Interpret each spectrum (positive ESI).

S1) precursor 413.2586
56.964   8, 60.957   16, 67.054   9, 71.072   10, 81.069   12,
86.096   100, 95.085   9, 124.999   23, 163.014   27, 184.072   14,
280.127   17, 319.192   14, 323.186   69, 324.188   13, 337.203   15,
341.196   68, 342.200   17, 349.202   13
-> Fragments with one fitting formula: 95.085 C7H11+, 86.096 C5H12N+, 81.069 C6H9+, 67.054 C5H7+. RT 1042 s.

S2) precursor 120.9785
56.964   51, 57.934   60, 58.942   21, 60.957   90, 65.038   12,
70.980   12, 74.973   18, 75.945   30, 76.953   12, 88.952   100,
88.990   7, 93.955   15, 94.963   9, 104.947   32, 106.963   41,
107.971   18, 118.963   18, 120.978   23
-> Reads as inorganic or metal-containing ion. RT 1042 s.

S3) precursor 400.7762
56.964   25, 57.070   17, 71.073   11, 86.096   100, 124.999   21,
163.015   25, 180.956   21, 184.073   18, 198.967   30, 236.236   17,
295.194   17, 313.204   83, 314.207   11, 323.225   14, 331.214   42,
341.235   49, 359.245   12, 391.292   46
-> Fragments with one fitting formula: 86.096 C5H12N+, 57.070 C4H9+. RT 1042 s.

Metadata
Species: Homo sapiens
Mass spectrometer: Orbitrap Fusion Lumos
Material: plasma (NIST SRM 1950)
Method: C18 HSS T3, positive mode
Extract: cold ethanol protein precipitation
Project: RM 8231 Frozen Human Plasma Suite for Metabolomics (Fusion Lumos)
